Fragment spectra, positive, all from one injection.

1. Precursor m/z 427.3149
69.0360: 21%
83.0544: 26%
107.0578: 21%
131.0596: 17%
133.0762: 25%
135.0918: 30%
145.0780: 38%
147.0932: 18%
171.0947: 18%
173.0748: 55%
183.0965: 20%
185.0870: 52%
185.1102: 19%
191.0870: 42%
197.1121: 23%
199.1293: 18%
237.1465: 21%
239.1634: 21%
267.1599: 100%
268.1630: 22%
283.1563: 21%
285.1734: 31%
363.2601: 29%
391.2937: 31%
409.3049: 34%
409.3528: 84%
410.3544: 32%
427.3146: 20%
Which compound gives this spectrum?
Mass differences fit H2O to 409.3049, 2 H2O to 391.2937. Low-mass fragments fit 135.0918 C8H11N2+, 133.0762 C8H9N2+, 131.0596 C8H7N2+. It comes off at 5.8 min.

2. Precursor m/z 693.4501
98.9555: 3%
109.0736: 4%
123.0911: 4%
133.0767: 3%
135.0912: 3%
154.9867: 4%
159.0942: 3%
161.1099: 3%
172.9995: 3%
173.1110: 4%
243.1948: 3%
263.2229: 5% C14H31O4+
337.2630: 4%
521.4323: 17%
522.4393: 8%
539.4465: 19% C36H59O3+
540.4474: 11%
575.5018: 5%
595.4712: 93% C39H63O4+ (loss of H3PO4)
596.4745: 41%
597.4782: 11%
599.5020: 18%
600.5060: 4%
613.4818: 10% C39H65O5+ (loss of HPO3)
614.4897: 5%
675.4407: 4% C39H64O7P+ (loss of H2O)
691.4374: 9%
693.4499: 100% C39H66O8P+ (precursor)
Which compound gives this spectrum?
Likely formula C39H65O8P ([M+H]+, ion C39H66O8P+). A better scan would help confirm this. It comes off at 6.0 min.

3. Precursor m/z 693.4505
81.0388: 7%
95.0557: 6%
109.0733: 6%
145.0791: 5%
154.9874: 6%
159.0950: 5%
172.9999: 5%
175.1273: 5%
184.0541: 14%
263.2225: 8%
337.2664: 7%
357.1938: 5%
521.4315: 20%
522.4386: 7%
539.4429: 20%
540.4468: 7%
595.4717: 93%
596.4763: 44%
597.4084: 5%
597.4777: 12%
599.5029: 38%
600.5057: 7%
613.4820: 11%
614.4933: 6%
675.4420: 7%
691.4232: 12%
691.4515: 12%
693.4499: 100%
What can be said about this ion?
Ion formula probably C39H66O8P+. A better scan would help confirm this. It comes off at 6.0 min.

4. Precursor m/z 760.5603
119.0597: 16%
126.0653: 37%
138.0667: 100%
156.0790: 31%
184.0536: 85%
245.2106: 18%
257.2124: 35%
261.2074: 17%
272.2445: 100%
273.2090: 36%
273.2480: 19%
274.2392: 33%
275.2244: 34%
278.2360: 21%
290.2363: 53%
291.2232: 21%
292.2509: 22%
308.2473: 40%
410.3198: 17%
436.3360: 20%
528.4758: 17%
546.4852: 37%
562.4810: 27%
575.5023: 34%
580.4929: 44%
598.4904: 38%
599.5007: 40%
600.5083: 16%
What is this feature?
Mass differences fit C6H12O6 to 580.4929. Low-mass fragments fit 119.0597 C7H7N2+. It comes off at 6.4 min.

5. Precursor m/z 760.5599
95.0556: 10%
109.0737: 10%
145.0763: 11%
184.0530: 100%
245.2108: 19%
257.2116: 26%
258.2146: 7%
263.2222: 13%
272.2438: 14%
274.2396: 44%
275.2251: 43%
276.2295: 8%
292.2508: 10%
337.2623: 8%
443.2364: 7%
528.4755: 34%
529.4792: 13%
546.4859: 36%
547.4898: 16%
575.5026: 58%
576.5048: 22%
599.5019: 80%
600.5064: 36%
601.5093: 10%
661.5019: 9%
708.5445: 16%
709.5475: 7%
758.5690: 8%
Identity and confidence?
Low-mass fragments fit 145.0763 C9H9N2+. It comes off at 6.5 min.

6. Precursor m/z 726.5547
109.0729: 19%
121.0742: 15%
131.0594: 15%
145.0771: 21%
159.0936: 21%
184.0528: 16% C12H8O2+•
245.2114: 46% C14H29O3+
257.2105: 57% C15H29O3+
263.2230: 14% C14H31O4+
272.2427: 21%
274.2389: 100% C15H32NO3+
275.2247: 80% C18H29NO+•
276.2287: 20%
277.2014: 19% C14H29O5+
292.2499: 38%
314.2567: 14%
337.2654: 17%
491.3695: 96%
528.4753: 51%
529.4803: 24%
531.4022: 40%
546.4851: 45%
547.4882: 21%
548.4796: 13%
589.5179: 25% C38H69O4+
599.5056: 22% C39H67O4+
613.4825: 28% C39H65O5+
631.4927: 18% C39H67O6+ (loss of C2H9NO3)
What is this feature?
Tentatively the lipid HexCer 35:3;O3 (C41H75NO9, [M+H]+). A better scan would help confirm this. It comes off at 6.5 min.

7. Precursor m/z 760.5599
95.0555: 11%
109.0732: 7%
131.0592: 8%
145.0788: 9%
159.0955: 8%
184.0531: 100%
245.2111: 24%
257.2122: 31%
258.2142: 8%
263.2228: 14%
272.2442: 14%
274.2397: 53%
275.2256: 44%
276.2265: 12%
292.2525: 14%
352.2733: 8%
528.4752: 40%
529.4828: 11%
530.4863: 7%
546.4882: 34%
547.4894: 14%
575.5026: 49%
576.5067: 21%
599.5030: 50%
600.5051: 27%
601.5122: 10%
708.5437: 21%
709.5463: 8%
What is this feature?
No confident match or formula. It comes off at 6.5 min.

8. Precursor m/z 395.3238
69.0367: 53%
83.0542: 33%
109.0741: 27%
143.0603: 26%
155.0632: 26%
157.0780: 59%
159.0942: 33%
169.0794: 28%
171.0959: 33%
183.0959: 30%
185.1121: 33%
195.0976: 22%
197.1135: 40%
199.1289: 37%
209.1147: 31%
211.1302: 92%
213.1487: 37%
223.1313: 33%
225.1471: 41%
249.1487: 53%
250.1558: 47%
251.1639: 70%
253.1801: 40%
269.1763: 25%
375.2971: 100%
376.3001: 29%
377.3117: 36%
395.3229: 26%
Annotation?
Mass differences fit H2O to 377.3117. Low-mass fragments fit 143.0603 C9H7N2+. It comes off at 6.5 min.

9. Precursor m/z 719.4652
95.0556: 10%
109.0733: 11%
120.9400: 22%
121.0734: 6%
123.0916: 8%
135.0928: 10%
175.1265: 8%
184.0538: 15%
263.2225: 14% C14H31O4+
271.1916: 6% C15H27O4+
337.2659: 10%
457.2255: 7%
561.4845: 18% C34H66NaO4+
562.4943: 14%
575.4999: 81%
576.5054: 32%
577.5178: 62% C37H69O4+
578.5208: 27%
599.5021: 73% C37H68NaO4+
600.5063: 37%
601.5112: 15%
603.5328: 9%
621.4851: 100% C39H66NaO4+ (loss of H3PO4)
622.4891: 46%
623.4926: 13%
717.4525: 13%
717.4753: 15%
719.4643: 57% C39H69NaO8P+ (precursor)
Annotation?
Likely formula C39H69O8P ([M+Na]+, ion C39H69NaO8P+). Class: Glycerophospholipids. A better scan would help confirm this. It comes off at 6.6 min.

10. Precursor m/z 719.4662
95.0565: 12%
109.0724: 11%
120.9390: 20%
123.0899: 7%
161.1109: 7%
184.0527: 19% C12H8O2+•
239.2211: 7%
263.2234: 12%
289.2020: 7% C15H29O5+
337.2609: 8%
439.2126: 7%
561.4850: 23%
562.4914: 14%
575.5024: 89%
576.5079: 47%
577.5184: 69% C37H69O4+
578.5215: 32%
579.5231: 7%
599.5042: 69% C37H68NaO4+
600.5104: 23%
601.5113: 13%
603.5320: 14%
621.4850: 100% C39H66NaO4+ (loss of H3PO4)
622.4877: 47%
623.4967: 9%
717.4457: 8%
717.5348: 7%
719.4637: 44% C39H69NaO8P+ (precursor)
Annotation?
Likely formula C39H69O8P ([M+Na]+, ion C39H69NaO8P+). Class: Glycerophospholipids. A better scan would help confirm this. It comes off at 6.7 min.

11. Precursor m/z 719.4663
95.0550: 14%
109.0726: 9%
120.9392: 17%
123.0907: 9%
135.0912: 7%
184.0529: 16% C12H8O2+•
208.0977: 16%
263.2213: 11% C14H31O4+
289.2036: 8%
360.2271: 7%
561.4864: 22%
562.4876: 11%
575.5023: 100%
576.5051: 43%
577.5178: 72% C37H69O4+
578.5211: 28%
599.5026: 69% C37H68NaO4+
600.5036: 31%
601.5137: 16%
603.5330: 12%
621.4848: 77% C39H66NaO4+ (loss of H3PO4)
622.4896: 38%
623.4960: 12%
636.4084: 7%
654.4208: 11%
686.4451: 13%
717.4458: 12%
719.4611: 42% C39H69NaO8P+ (precursor)
Best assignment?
Likely formula C39H69O8P ([M+Na]+, ion C39H69NaO8P+). Class: Glycerophospholipids. A better scan would help confirm this. It comes off at 6.7 min.

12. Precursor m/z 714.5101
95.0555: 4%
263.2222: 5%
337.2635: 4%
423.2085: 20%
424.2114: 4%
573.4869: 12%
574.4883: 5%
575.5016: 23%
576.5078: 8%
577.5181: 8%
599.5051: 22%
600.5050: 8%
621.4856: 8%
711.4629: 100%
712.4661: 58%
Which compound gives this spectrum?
Ion formula probably C39H73NO8P+. Much of the strong signal is not assigned to this ion. It comes off at 6.7 min.

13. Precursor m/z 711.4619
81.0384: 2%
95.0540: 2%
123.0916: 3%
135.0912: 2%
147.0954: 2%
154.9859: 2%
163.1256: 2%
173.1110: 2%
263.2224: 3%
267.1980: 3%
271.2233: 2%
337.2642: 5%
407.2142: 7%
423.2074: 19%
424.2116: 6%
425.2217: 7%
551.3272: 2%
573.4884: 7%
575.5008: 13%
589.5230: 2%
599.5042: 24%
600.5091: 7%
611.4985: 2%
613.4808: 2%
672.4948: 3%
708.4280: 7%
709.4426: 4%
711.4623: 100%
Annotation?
Low-mass fragments fit 135.0912 C8H11N2+, 123.0916 C7H11N2+. It comes off at 6.7 min.

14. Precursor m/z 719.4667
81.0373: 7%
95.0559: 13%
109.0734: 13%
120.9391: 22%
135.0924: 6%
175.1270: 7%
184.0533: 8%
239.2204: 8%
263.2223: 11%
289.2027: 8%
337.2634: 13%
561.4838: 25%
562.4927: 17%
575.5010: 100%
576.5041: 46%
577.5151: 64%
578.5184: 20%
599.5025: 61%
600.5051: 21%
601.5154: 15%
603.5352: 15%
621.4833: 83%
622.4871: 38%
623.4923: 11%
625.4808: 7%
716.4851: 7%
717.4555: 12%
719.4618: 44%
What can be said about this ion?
Ion formula probably C39H69NaO8P+. A better scan would help confirm this. It comes off at 6.7 min.

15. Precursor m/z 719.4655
81.0385: 9%
95.0554: 11%
109.0739: 9%
120.9401: 14%
123.0894: 10%
135.0920: 5%
137.1077: 5%
175.1252: 5%
239.2221: 8%
263.2242: 12%
313.2624: 7%
439.2220: 6%
561.4854: 24%
562.4879: 11%
575.5032: 100%
576.5054: 48%
577.5178: 54% C37H69O4+
578.5214: 18%
579.5214: 6%
599.5029: 57% C37H68NaO4+
600.5081: 22%
601.5103: 15%
603.5336: 15%
621.4840: 79% C39H66NaO4+ (loss of H3PO4)
622.4873: 33%
623.4917: 11%
717.4525: 12%
719.4615: 31% C39H69NaO8P+ (precursor)
Which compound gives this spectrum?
Likely formula C39H69O8P ([M+Na]+, ion C39H69NaO8P+). Class: Glycerophospholipids. A better scan would help confirm this. It comes off at 6.7 min.

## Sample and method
Species: Agaricus subrutilescens
Acquired on: impact HD
Sample: extract: methanol; setting: wild collected, mushroom festival, rural; material: mushroom fruiting body tissue
Data set: Mount Pisgah Mushrooms 2019 Samples
